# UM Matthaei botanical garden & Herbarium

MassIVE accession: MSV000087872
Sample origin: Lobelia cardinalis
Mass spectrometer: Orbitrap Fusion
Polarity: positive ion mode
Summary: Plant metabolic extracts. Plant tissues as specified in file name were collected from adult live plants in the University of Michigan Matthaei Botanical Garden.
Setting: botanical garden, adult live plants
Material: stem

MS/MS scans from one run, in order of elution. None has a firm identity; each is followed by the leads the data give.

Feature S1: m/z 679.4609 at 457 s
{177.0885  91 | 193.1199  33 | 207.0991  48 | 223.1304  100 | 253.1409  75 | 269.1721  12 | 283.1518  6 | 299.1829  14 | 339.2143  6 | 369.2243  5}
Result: Likely PPG (11), CC(O)COC(C)COC(C)COC(C)COC(C)COC(C)COC(C)COC(C)COC(C)COC(C)COC(C)CO (C33H68O12, [M+Na]+). This ion alone may not settle the call.
Fragment ions: m/z 299.1829 C14H28NaO5+; m/z 269.1721 C13H26NaO4+

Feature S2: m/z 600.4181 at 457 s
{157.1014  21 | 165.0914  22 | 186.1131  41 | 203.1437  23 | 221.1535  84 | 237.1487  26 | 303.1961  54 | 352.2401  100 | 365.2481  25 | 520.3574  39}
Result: Low-mass fragments fit 157.1014 C12H13+. Ranked ion formulas (unconfirmed): C36H59NO4P+, score 0.21.

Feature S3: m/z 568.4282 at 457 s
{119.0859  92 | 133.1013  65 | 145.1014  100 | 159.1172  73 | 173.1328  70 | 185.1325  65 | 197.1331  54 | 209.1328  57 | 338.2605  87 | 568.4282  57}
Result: Low-mass fragments fit 173.1328 C13H17+, 159.1172 C12H15+, 145.1014 C11H13+, 133.1013 C10H13+, 119.0859 C9H11+. Ranked ion formulas (unconfirmed): C36H59NO2P+, score 0.12.

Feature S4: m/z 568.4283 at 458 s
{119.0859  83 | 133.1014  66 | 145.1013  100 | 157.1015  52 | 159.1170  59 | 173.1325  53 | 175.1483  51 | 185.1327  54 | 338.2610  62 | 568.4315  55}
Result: Low-mass fragments fit 173.1325 C13H17+, 159.1170 C12H15+, 157.1015 C12H13+, 145.1013 C11H13+, 133.1014 C10H13+, 119.0859 C9H11+. Ranked ion formulas (unconfirmed): C36H59NO2P+, score 0.11.

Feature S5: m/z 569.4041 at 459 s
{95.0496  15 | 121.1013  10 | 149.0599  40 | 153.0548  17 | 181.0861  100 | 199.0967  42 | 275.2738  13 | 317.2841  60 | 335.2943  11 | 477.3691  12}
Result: Ranked ion formulas (unconfirmed): C32H57O8+, score 0.70. If right, neutral C32H56O8, [M+H]+. Under C32H57O8+: assigned ions: 335.2943 C22H39O2+, 317.2841 C22H37O+, 275.2738 C20H35+, 199.0967 C10H15O4+, 181.0861 C10H13O3+, 153.0548 C8H9O3+, 149.0599 C9H9O2+, 121.1013 C9H13+, 95.0496 C6H7O+.

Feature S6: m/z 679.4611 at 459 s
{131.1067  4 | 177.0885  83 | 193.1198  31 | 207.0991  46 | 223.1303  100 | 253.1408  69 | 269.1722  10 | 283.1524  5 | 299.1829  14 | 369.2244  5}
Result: Likely PPG (11), CC(O)COC(C)COC(C)COC(C)COC(C)COC(C)COC(C)COC(C)COC(C)COC(C)COC(C)CO (C33H68O12, [M+Na]+). This ion alone may not settle the call.
Fragment ions: m/z 299.1829 C14H28NaO5+; m/z 269.1722 C13H26NaO4+; m/z 131.1067 C7H15O2+

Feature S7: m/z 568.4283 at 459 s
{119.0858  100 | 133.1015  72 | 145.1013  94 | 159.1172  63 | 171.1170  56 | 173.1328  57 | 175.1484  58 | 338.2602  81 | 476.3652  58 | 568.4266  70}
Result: Low-mass fragments fit 173.1328 C13H17+, 171.1170 C13H15+, 159.1172 C12H15+, 145.1013 C11H13+, 133.1015 C10H13+, 119.0858 C9H11+. Ranked ion formulas (unconfirmed): C36H59NO2P+, score 0.11.

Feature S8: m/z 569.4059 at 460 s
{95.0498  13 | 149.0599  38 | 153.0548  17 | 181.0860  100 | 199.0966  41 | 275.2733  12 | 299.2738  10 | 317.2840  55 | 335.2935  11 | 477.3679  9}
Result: Ranked ion formulas (unconfirmed): C32H57O8+, score 0.71; C33H53N4O4+, score 0.12. If right, neutral C32H56O8, [M+H]+. Under C32H57O8+: fragments: 335.2935 C22H39O2+, 317.2840 C22H37O+, 299.2738 C22H35+, 275.2733 C20H35+, 199.0966 C10H15O4+, 181.0860 C10H13O3+, 153.0548 C8H9O3+, 149.0599 C9H9O2+, 95.0498 C6H7O+.

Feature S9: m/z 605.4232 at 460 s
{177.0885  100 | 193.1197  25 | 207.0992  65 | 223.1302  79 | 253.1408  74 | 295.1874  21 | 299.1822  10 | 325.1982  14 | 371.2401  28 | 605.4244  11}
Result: Ranked ion formulas (unconfirmed): C30H62NaO10+, score 0.10.

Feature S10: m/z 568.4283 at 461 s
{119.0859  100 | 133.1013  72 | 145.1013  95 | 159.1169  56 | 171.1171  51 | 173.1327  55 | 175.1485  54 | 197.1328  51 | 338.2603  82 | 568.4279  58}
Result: Low-mass fragments fit 173.1327 C13H17+, 171.1171 C13H15+, 159.1169 C12H15+, 145.1013 C11H13+, 133.1013 C10H13+, 119.0859 C9H11+. Ranked ion formulas (unconfirmed): C36H59NO2P+, score 0.11.

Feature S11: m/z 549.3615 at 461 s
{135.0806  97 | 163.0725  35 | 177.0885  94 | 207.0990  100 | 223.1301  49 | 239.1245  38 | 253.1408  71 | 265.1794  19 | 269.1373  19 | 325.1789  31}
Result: Low-mass fragments fit 135.0806 C9H11O+.

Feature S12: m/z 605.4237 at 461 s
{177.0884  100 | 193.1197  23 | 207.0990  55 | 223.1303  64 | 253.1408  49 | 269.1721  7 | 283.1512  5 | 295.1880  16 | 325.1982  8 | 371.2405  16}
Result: Tentatively Polidocanol, CCCCCCCCCCCCOCCOCCOCCOCCOCCOCCOCCOCCOCCO or a related isomer (C30H62O10, [M+Na]+). This ion alone may not settle the call.
Fragment ions: m/z 371.2405 C18H36NaO6+; m/z 269.1721 C13H26NaO4+

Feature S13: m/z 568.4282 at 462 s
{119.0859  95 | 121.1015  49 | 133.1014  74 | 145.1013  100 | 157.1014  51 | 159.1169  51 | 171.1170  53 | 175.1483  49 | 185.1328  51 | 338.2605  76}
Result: Low-mass fragments fit 171.1170 C13H15+, 159.1169 C12H15+, 157.1014 C12H13+, 145.1013 C11H13+, 133.1014 C10H13+, 121.1015 C9H13+, 119.0859 C9H11+. Ranked ion formulas (unconfirmed): C36H59NO2P+, score 0.12.

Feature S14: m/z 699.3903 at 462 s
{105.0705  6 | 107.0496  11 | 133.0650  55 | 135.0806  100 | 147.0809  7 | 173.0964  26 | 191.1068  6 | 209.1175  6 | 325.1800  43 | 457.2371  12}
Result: Tentatively CCCCOCC(O)COc1ccc(C(C)(C)c2ccc(OCC(O)COc3ccc(C(C)(C)c4ccc(OCC5CO5)cc4)cc3)cc2)cc1 or a related isomer (C43H54O8, [M+H]+).
Fragment ions: m/z 457.2371 C30H33O4+; m/z 325.1800 C21H25O3+; m/z 209.1175 C12H17O3+; m/z 191.1068 C12H15O2+; m/z 173.0964 C12H13O+; m/z 147.0809 C10H11O+; m/z 135.0806 C9H11O+; m/z 133.0650 C9H9O+; m/z 107.0496 C7H7O+; m/z 105.0705 C8H9+
Ranked candidates for C43H54O8 [M+H]+: CCCCOCC(O)COc1ccc(C(C)(C)c2ccc(OCC(O)COc3ccc(C(C)(C)c4ccc(OCC5CO5)cc4)cc3)cc2)cc1 (40%); CC(C)COCC(O)COc1ccc(C(C)(C)c2ccc(OCC(O)COc3ccc(C(C)(C)c4ccc(OCC5CO5)cc4)cc3)cc2)cc1 (12%); none of these (48%)

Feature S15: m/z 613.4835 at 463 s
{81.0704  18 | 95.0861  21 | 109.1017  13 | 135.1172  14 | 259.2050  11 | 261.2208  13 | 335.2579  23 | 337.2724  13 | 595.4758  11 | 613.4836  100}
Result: Ion C39H65O5+, likely [M+H]+ of C39H64O5; structure open. Class: Glycerolipids.
Fragment ions: m/z 613.4836 precursor; m/z 595.4758 C39H63O4+; m/z 337.2724 C21H37O3+; m/z 335.2579 C21H35O3+; m/z 261.2208 C18H29O+; m/z 259.2050 C18H27O+; m/z 135.1172 C10H15+; m/z 109.1017 C8H13+; m/z 95.0861 C7H11+; m/z 81.0704 C6H9+

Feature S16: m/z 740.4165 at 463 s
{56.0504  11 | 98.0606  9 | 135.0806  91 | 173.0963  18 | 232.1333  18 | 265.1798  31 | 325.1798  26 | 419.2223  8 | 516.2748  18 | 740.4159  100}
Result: Tentative composition C45H58NO8+.
Fragment ions: m/z 740.4159 precursor; m/z 516.2748 C32H38NO5+; m/z 419.2223 C27H31O4+; m/z 325.1798 C21H25O3+; m/z 265.1798 C16H25O3+; m/z 232.1333 C14H18NO2+; m/z 173.0963 C12H13O+; m/z 135.0806 C9H11O+; m/z 98.0606 C5H8NO+; m/z 56.0504 C3H6N+

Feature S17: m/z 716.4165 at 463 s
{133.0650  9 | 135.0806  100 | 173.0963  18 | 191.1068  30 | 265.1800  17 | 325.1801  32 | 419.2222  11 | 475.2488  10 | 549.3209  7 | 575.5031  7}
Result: Tentatively CCCCOCC(O)COc1ccc(C(C)(C)c2ccc(OCC(O)COc3ccc(C(C)(C)c4ccc(OCC5CO5)cc4)cc3)cc2)cc1 or a related isomer (C43H54O8, [M+NH4]+). Class: Benzene and substituted derivatives.
Fragment ions: m/z 549.3209 C34H45O6+; m/z 475.2488 C30H35O5+; m/z 419.2222 C27H31O4+; m/z 325.1801 C21H25O3+; m/z 265.1800 C16H25O3+; m/z 191.1068 C12H15O2+; m/z 173.0963 C12H13O+; m/z 135.0806 C9H11O+; m/z 133.0650 C9H9O+
Ranked candidates for C43H54O8 [M+NH4]+: CCCCOCC(O)COc1ccc(C(C)(C)c2ccc(OCC(O)COc3ccc(C(C)(C)c4ccc(OCC5CO5)cc4)cc3)cc2)cc1 (37%); CC(C)COCC(O)COc1ccc(C(C)(C)c2ccc(OCC(O)COc3ccc(C(C)(C)c4ccc(OCC5CO5)cc4)cc3)cc2)cc1 (15%); none of these (48%)

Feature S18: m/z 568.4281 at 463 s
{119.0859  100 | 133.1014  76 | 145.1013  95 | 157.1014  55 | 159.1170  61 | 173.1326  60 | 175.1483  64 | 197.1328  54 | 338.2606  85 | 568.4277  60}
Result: Low-mass fragments fit 173.1326 C13H17+, 159.1170 C12H15+, 157.1014 C12H13+, 145.1013 C11H13+, 133.1014 C10H13+, 119.0859 C9H11+. Ranked ion formulas (unconfirmed): C36H59NO2P+, score 0.13.

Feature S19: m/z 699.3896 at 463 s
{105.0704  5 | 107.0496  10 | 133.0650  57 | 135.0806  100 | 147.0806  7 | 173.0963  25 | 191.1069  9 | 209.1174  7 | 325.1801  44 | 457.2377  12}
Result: Tentatively CCCCOCC(O)COc1ccc(C(C)(C)c2ccc(OCC(O)COc3ccc(C(C)(C)c4ccc(OCC5CO5)cc4)cc3)cc2)cc1 or a related isomer (C43H54O8, [M+H]+).
Fragment ions: m/z 457.2377 C30H33O4+; m/z 325.1801 C21H25O3+; m/z 209.1174 C12H17O3+; m/z 191.1069 C12H15O2+; m/z 173.0963 C12H13O+; m/z 147.0806 C10H11O+; m/z 135.0806 C9H11O+; m/z 133.0650 C9H9O+; m/z 107.0496 C7H7O+; m/z 105.0704 C8H9+
Ranked candidates for C43H54O8 [M+H]+: CCCCOCC(O)COc1ccc(C(C)(C)c2ccc(OCC(O)COc3ccc(C(C)(C)c4ccc(OCC5CO5)cc4)cc3)cc2)cc1 (40%); CC(C)COCC(O)COc1ccc(C(C)(C)c2ccc(OCC(O)COc3ccc(C(C)(C)c4ccc(OCC5CO5)cc4)cc3)cc2)cc1 (12%); none of these (48%)

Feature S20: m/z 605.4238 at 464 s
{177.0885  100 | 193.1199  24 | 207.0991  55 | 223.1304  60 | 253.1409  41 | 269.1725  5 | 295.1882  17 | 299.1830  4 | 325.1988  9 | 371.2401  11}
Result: Tentatively Polidocanol, CCCCCCCCCCCCOCCOCCOCCOCCOCCOCCOCCOCCOCCO or a related isomer (C30H62O10, [M+Na]+). This ion alone may not settle the call.
Fragment ions: m/z 371.2401 C18H36NaO6+; m/z 299.1830 C14H28NaO5+; m/z 269.1725 C13H26NaO4+

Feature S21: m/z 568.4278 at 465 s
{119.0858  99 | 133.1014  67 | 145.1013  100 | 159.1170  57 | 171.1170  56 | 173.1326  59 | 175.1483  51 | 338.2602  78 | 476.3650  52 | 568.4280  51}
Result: Low-mass fragments fit 173.1326 C13H17+, 171.1170 C13H15+, 159.1170 C12H15+, 145.1013 C11H13+, 133.1014 C10H13+, 119.0858 C9H11+. Ranked ion formulas (unconfirmed): C36H59NO2P+, score 0.13.

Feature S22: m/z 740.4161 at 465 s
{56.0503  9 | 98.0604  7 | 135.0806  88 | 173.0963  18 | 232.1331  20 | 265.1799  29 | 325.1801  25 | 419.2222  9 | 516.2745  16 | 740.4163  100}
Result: Tentative composition C45H58NO8+.
Fragment ions: m/z 740.4163 precursor; m/z 516.2745 C32H38NO5+; m/z 419.2222 C27H31O4+; m/z 325.1801 C21H25O3+; m/z 265.1799 C16H25O3+; m/z 232.1331 C14H18NO2+; m/z 173.0963 C12H13O+; m/z 135.0806 C9H11O+; m/z 98.0604 C5H8NO+; m/z 56.0503 C3H6N+

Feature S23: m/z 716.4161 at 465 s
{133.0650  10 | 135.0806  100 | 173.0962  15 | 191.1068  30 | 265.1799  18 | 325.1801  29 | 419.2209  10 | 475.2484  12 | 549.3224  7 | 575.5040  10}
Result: Tentatively CCCCOCC(O)COc1ccc(C(C)(C)c2ccc(OCC(O)COc3ccc(C(C)(C)c4ccc(OCC5CO5)cc4)cc3)cc2)cc1 or a related isomer (C43H54O8, [M+NH4]+).
Fragment ions: m/z 549.3224 C34H45O6+; m/z 475.2484 C30H35O5+; m/z 419.2209 C27H31O4+; m/z 325.1801 C21H25O3+; m/z 265.1799 C16H25O3+; m/z 191.1068 C12H15O2+; m/z 173.0962 C12H13O+; m/z 135.0806 C9H11O+; m/z 133.0650 C9H9O+
Ranked candidates for C43H54O8 [M+NH4]+: CCCCOCC(O)COc1ccc(C(C)(C)c2ccc(OCC(O)COc3ccc(C(C)(C)c4ccc(OCC5CO5)cc4)cc3)cc2)cc1 (37%); CC(C)COCC(O)COc1ccc(C(C)(C)c2ccc(OCC(O)COc3ccc(C(C)(C)c4ccc(OCC5CO5)cc4)cc3)cc2)cc1 (15%); none of these (48%)

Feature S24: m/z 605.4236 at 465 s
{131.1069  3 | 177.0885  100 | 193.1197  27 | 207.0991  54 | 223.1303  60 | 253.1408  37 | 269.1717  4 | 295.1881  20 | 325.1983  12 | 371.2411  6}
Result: Likely Polidocanol, CCCCCCCCCCCCOCCOCCOCCOCCOCCOCCOCCOCCOCCO or a close isomer (C30H62O10, [M+Na]+). This ion alone may not settle the call.
Fragment ions: m/z 371.2411 C18H36NaO6+

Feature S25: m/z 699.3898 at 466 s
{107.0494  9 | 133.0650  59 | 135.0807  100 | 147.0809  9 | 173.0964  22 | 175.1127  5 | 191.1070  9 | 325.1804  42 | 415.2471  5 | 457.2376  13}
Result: Tentatively CCCCOCC(O)COc1ccc(C(C)(C)c2ccc(OCC(O)COc3ccc(C(C)(C)c4ccc(OCC5CO5)cc4)cc3)cc2)cc1 or a related isomer (C43H54O8, [M+H]+).
Fragment ions: m/z 457.2376 C30H33O4+; m/z 415.2471 C25H35O5+; m/z 325.1804 C21H25O3+; m/z 191.1070 C12H15O2+; m/z 175.1127 C12H15O+; m/z 173.0964 C12H13O+; m/z 147.0809 C10H11O+; m/z 135.0807 C9H11O+; m/z 133.0650 C9H9O+; m/z 107.0494 C7H7O+
Ranked candidates for C43H54O8 [M+H]+: CCCCOCC(O)COc1ccc(C(C)(C)c2ccc(OCC(O)COc3ccc(C(C)(C)c4ccc(OCC5CO5)cc4)cc3)cc2)cc1 (40%); CC(C)COCC(O)COc1ccc(C(C)(C)c2ccc(OCC(O)COc3ccc(C(C)(C)c4ccc(OCC5CO5)cc4)cc3)cc2)cc1 (12%); none of these (48%)

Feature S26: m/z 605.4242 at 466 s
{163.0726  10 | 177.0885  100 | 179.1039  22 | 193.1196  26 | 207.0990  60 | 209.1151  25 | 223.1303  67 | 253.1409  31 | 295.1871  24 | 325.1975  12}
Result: Tentatively Polidocanol, CCCCCCCCCCCCOCCOCCOCCOCCOCCOCCOCCOCCOCCO or a related isomer (C30H62O10, [M+Na]+). This ion alone may not settle the call.

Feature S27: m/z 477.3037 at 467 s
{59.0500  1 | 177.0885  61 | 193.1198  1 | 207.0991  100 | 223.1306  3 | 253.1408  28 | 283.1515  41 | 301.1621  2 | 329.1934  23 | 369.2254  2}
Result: Unassigned.

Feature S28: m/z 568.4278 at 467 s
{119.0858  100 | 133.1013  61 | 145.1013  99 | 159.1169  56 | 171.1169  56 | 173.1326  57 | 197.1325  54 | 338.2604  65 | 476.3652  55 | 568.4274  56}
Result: Low-mass fragments fit 173.1326 C13H17+, 171.1169 C13H15+, 159.1169 C12H15+, 145.1013 C11H13+, 133.1013 C10H13+, 119.0858 C9H11+. Ranked ion formulas (unconfirmed): C36H59NO2P+, score 0.13.

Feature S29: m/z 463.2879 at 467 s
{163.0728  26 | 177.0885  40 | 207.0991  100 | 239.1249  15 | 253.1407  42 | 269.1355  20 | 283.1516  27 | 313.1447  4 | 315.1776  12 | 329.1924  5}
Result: Tentative composition C19H39N6O7+.
Fragment ions: m/z 329.1924 C13H25N6O4+; m/z 315.1776 C12H23N6O4+; m/z 283.1516 C10H23N2O7+; m/z 269.1355 C9H21N2O7+; m/z 207.0991 C8H11N6O+; m/z 177.0885 C7H9N6+; m/z 163.0728 C6H7N6+

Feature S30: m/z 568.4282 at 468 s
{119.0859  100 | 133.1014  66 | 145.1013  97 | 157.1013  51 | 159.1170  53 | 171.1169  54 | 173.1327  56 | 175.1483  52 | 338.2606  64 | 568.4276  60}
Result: Low-mass fragments fit 173.1327 C13H17+, 171.1169 C13H15+, 159.1170 C12H15+, 157.1013 C12H13+, 145.1013 C11H13+, 133.1014 C10H13+, 119.0859 C9H11+. Ranked ion formulas (unconfirmed): C36H59NO2P+, score 0.12.
